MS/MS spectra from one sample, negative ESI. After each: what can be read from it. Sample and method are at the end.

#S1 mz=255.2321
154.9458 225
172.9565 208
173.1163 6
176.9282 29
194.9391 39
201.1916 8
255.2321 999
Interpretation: Best ion formula, uncertain: C16H31O2-. Observed at 11.3 min. CE 30.

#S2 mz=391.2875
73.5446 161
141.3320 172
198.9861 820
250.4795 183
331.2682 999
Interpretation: Best ion formula, uncertain: C21H43O4S-. This scan alone may not settle the call. Observed at 11.3 min. CE 30.

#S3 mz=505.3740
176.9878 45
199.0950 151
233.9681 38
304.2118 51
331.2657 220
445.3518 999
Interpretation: Best ion formula, uncertain: C27H53O8-. This scan alone may not settle the call. Observed at 11.4 min. CE 30.
Fragment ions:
  445.3518: C25H49O6- (loss of C2H4O2)

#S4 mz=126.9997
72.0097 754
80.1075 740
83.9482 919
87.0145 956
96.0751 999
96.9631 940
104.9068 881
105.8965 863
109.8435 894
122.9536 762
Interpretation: Reads as inorganic or metal-containing ion. Observed at 11.4 min. CE 30.

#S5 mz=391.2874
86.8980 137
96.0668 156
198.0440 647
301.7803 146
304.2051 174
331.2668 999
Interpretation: Best ion formula, uncertain: C21H43O4S-. This scan alone may not settle the call. Observed at 11.4 min. CE 30.
Fragment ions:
  331.2668: C19H39O2S- (loss of C2H4O2)

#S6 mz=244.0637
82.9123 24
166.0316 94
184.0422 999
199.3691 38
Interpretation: Best ion formula, uncertain: C10H14NO4S-. Observed at 11.4 min. CE 30.
Fragment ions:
  166.0316: C8H8NOS- (loss of C2H6O3)
  184.0422: C8H10NO2S- (loss of C2H4O2)

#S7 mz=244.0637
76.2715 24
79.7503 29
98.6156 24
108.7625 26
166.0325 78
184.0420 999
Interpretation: Best ion formula, uncertain: C10H14NO4S-. This scan alone may not settle the call. Observed at 11.5 min. CE 30.
Fragment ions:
  166.0325: C8H8NOS- (loss of C2H6O3)
  184.0420: C8H10NO2S- (loss of C2H4O2)

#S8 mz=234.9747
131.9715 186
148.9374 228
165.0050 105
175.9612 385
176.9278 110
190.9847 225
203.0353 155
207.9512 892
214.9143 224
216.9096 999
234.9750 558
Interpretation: Reads as inorganic or metal-containing ion. Observed at 11.6 min. CE 30.

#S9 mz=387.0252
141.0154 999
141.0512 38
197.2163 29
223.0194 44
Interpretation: Probably not a sample metabolite as such: salt cluster ion, C10H15O10Na4-. Observed at 11.6 min. CE 30.

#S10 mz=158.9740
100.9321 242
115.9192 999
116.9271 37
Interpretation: Reads as inorganic or metal-containing ion. Observed at 11.7 min. CE 30.

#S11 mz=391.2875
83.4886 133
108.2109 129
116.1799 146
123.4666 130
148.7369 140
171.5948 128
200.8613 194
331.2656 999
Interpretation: Best ion formula, uncertain: C21H43O4S-. This scan alone may not settle the call. Much of the strong signal is not assigned to this ion. Observed at 11.7 min. CE 30.

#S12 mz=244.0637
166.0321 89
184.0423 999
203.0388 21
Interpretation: Best ion formula, uncertain: C10H14NO4S-. This scan alone may not settle the call. Observed at 11.8 min. CE 30.
Fragment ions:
  166.0321: C8H8NOS- (loss of C2H6O3)
  184.0423: C8H10NO2S- (loss of C2H4O2)

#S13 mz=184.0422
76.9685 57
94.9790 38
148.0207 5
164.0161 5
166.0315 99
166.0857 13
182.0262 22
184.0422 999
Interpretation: Best ion formula, uncertain: C8H10NO2S-. Another ion of the same compound would help confirm this. Observed at 11.8 min. CE 30.

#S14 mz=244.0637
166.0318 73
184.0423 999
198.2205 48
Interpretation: Best ion formula, uncertain: C10H14NO4S-. Observed at 11.8 min. CE 30.
Fragment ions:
  166.0318: C8H8NOS- (loss of C2H6O3)
  184.0423: C8H10NO2S- (loss of C2H4O2)

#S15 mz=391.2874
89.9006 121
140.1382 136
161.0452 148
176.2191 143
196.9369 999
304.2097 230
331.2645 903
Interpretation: Best ion formula, uncertain: C21H43O4S-. This scan alone may not settle the call. Much of the strong signal is not assigned to this ion. Observed at 11.8 min. CE 30.

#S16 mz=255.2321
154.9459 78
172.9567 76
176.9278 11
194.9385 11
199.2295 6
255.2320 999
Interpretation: Best ion formula, uncertain: C16H31O2-. Observed at 11.8 min. CE 30.

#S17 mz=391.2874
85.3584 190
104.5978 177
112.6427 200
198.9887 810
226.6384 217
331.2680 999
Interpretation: Best ion formula, uncertain: C21H43O4S-. This scan alone may not settle the call. Much of the strong signal is not assigned to this ion. Observed at 11.9 min. CE 30.

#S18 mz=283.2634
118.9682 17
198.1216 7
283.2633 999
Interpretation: Best ion formula, uncertain: C18H35O2-. Observed at 11.9 min. CE 30.

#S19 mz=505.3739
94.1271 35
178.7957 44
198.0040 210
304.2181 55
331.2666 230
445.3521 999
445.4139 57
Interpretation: Best ion formula, uncertain: C27H53O8-. Observed at 11.9 min. CE 30.
Fragment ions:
  445.3521: C25H49O6- (loss of C2H4O2)

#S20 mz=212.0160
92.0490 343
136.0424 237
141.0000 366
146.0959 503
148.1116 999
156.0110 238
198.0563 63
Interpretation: No confident formula. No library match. The spectrum may be mixed. Observed at 11.9 min. CE 30.

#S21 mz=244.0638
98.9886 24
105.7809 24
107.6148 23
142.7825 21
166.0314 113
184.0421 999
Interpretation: Best ion formula, uncertain: C10H14NO4S-. This scan alone may not settle the call. Observed at 11.9 min. CE 30.
Fragment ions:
  166.0314: C8H8NOS- (loss of C2H6O3)
  184.0421: C8H10NO2S- (loss of C2H4O2)

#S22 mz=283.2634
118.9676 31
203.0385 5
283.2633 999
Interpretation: The ion is C18H35O2-. This scan alone may not settle the call. Observed at 11.9 min. CE 30.

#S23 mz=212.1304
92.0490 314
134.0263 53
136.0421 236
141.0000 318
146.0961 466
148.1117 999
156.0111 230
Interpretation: No confident formula. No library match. The spectrum may be mixed. Observed at 11.9 min. CE 30.

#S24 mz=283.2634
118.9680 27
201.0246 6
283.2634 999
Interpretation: Best ion formula, uncertain: C18H35O2-. Observed at 12.0 min. CE 30.

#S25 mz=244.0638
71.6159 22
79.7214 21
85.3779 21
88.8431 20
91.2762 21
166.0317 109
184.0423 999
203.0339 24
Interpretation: The ion is C10H14NO4S-. This scan alone may not settle the call. Observed at 12.0 min. CE 30.
Fragment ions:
  166.0317: C8H8NOS- (loss of C2H6O3)
  184.0423: C8H10NO2S- (loss of C2H4O2)

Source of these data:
Mass spectrometer: Thermo Q Exactive Plus Orbitrap
Run type: pooled QC
Method: CSH, negative mode
Sample: material: Jejunum
Project: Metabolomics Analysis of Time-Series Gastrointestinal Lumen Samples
